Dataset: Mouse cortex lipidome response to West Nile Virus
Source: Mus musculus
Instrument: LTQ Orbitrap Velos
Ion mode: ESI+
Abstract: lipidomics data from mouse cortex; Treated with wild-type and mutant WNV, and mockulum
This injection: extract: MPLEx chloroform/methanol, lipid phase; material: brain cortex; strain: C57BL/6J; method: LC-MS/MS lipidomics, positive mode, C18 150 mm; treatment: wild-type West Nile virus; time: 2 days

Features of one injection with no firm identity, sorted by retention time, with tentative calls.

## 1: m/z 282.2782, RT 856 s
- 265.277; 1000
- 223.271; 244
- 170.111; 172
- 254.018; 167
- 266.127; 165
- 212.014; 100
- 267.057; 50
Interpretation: Ion C18H36NO+, likely [M+H]+ of C18H35NO; structure open.

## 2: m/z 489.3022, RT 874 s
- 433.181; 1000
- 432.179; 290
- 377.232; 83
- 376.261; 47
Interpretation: Best ion formula, uncertain: C29H44O4P+. What was isolated is the M+2 isotope of that ion.

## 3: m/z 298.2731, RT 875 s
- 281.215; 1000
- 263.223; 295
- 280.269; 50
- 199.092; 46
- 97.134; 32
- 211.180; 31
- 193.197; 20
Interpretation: The ion is C18H36NO2+. This scan alone may not settle the call. Much of the strong signal is not assigned to this ion.

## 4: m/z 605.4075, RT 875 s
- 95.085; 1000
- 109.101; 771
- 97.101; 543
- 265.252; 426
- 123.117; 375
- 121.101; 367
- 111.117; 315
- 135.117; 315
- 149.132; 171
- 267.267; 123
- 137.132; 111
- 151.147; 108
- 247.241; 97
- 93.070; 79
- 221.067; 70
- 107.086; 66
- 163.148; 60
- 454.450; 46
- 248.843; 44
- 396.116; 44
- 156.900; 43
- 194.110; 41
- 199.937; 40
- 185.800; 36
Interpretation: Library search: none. Tentative formulas, best first: C32H61O8S+ (86% of fragment height). Fragments with one fitting formula: 163.148 C12H19+, 149.132 C11H17+, 137.132 C10H17+, 135.117 C10H15+, 123.117 C9H15+, 121.101 C9H13+, 111.117 C8H15+, 109.101 C8H13+, 107.086 C8H11+, 97.101 C7H13+, 95.085 C7H11+, 93.070 C7H9+.

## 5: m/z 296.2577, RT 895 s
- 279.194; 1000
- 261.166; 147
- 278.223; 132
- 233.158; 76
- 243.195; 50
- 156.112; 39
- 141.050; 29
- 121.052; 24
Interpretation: The ion is C18H34NO2+. This scan alone may not settle the call. Much of the strong signal is not assigned to this ion.

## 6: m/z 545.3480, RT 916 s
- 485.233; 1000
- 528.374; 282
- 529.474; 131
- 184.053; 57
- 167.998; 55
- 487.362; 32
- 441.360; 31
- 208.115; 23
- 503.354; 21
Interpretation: Best ion formula, uncertain: C31H50N2O4P+. Another ion of the same compound would help confirm this. Much of the strong signal is not assigned to this ion.

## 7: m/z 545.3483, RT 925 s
- 184.073; 1000 = C5H15NO4P+
- 104.107; 585 = C5H14NO+
- 185.077; 119
- 545.341; 77
- 105.110; 72
- 375.155; 71
- 527.329; 52
- 319.100; 30
- 504.315; 28
Interpretation: Best ion formula, uncertain: C31H50N2O4P+. Another ion of the same compound would help confirm this.

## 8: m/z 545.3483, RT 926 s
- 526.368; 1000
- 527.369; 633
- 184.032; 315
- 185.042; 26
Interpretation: Best ion formula, uncertain: C31H50N2O4P+. Another ion of the same compound would help confirm this. Much of the strong signal is not assigned to this ion.

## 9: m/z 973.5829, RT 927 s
- 375.171; 1000 = C21H28O4P+
- 431.234; 356 = C25H36O4P+
- 319.109; 116 = C17H20O4P+
- 487.296; 41
Interpretation: Best ion formula, uncertain: C58H87O8P2+.
Ranked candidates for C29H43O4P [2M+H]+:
- CC(C)(C)c1cc2c(c(C(C)(C)C)c1)OP(=O)(O)Oc1c(cc(C(C)(C)C)cc1C(C)(C)C)C2 0.30
- not listed 0.70

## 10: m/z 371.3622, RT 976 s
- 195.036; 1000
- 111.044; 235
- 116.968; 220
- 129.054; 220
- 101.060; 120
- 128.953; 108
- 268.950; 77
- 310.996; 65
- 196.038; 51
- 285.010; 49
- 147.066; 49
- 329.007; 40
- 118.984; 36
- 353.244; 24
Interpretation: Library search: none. Formula: undetermined. Fragments with one fitting formula: 129.054 C6H9O3+, 111.044 C6H7O2+, 101.060 C5H9O2+.

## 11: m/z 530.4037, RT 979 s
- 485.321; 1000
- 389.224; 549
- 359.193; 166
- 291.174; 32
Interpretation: Best ion formula, uncertain: C29H56NO7+. This scan alone may not settle the call. Much of the strong signal is not assigned to this ion.

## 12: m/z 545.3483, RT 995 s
- 184.073; 1000 = C5H15NO4P+
- 185.077; 185
- 104.107; 161 = C5H14NO+
- 543.016; 52
- 128.953; 49
- 365.289; 44
- 306.157; 41
- 182.965; 39
- 129.050; 38
- 405.675; 38
- 346.869; 35
- 92.009; 35
- 318.242; 34
- 368.442; 34
- 380.176; 34
- 400.430; 33
- 541.865; 32
- 160.796; 32
- 162.830; 31
Interpretation: Best ion formula, uncertain: C31H50N2O4P+. Another ion of the same compound would help confirm this.

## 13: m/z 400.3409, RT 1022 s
- 400.342; 1000 = C23H46NO4+ precursor
- 342.271; 314
- 341.268; 226 = C20H37O4+ (C3H9N lost)
- 144.102; 71 = C7H14NO2+
- 239.236; 67 = C16H31O+ (C7H15NO3 lost)
- 240.240; 45
- 123.117; 20 = C9H15+
- 95.085; 19 = C7H11+
- 109.101; 16 = C8H13+
- 145.105; 15
- 258.252; 11
- 257.248; 11
- 165.126; 11
- 97.101; 10
- 383.329; 8
- 365.317; 8
- 318.143; 8
Interpretation: The ion is C23H46NO4+. Likely class: Fatty Acyls.

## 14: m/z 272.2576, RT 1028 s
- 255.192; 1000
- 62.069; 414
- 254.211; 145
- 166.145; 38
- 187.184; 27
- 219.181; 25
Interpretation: The ion is C16H34NO2+. Much of the strong signal is not assigned to this ion.

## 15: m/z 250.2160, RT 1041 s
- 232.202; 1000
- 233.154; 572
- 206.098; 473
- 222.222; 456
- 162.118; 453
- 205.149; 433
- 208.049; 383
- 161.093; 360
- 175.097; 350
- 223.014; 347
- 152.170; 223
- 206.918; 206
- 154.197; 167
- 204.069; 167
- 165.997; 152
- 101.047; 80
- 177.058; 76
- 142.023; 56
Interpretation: Best ion formula, uncertain: C16H28NO+. This scan alone may not settle the call.

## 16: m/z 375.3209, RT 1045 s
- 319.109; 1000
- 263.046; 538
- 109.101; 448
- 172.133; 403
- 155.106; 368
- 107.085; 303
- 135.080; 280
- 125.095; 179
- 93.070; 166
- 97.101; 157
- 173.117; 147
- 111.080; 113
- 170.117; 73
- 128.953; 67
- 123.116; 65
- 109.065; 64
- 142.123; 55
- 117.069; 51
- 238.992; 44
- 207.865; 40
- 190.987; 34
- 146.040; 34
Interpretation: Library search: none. Formula: undetermined. Fragments with one fitting formula: 172.133 C9H18NO2+, 170.117 C9H16NO2+, 155.106 C9H15O2+, 142.123 C8H16NO+, 117.069 C9H9+, 111.080 C7H11O+, 109.101 C8H13+, 109.065 C7H9O+, 107.085 C8H11+, 97.101 C7H13+, 93.070 C7H9+.

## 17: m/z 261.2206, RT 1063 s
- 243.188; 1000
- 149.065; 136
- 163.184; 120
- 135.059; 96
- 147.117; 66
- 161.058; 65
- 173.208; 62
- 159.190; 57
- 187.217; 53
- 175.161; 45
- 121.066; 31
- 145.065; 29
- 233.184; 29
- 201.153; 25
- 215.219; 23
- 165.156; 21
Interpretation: The ion is C18H29O+. This scan alone may not settle the call. Much of the strong signal is not assigned to this ion.

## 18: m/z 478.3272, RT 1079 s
- 478.329; 1000 = C24H49NO6P+ precursor
- 419.255; 340 = C21H40O6P+ (C3H9N lost)
- 163.015; 273 = C5H8O4P+
- 125.000; 172 = C2H6O4P+
- 181.026; 92 = C5H10O5P+
- 184.073; 72 = C5H15NO4P+
- 420.259; 33
- 283.263; 32 = C18H35O2+ (C6H14NO4P lost)
- 95.086; 23 = C7H11+
- 239.237; 20 = C16H31O+
- 109.101; 17 = C8H13+
- 123.117; 11
- 97.101; 7
- 295.263; 7
Interpretation: Probably LPC O-16:2, C24H48NO6P, as [M+H]+.

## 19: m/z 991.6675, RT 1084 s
- 496.354; 1000 = C28H51NO4P+
- 599.445; 394 = C29H63N2O10+
- 478.364; 164 = C25H53NO5P+
- 510.402; 64
Interpretation: The ion is C48H101N2O14P2+. This scan alone may not settle the call.
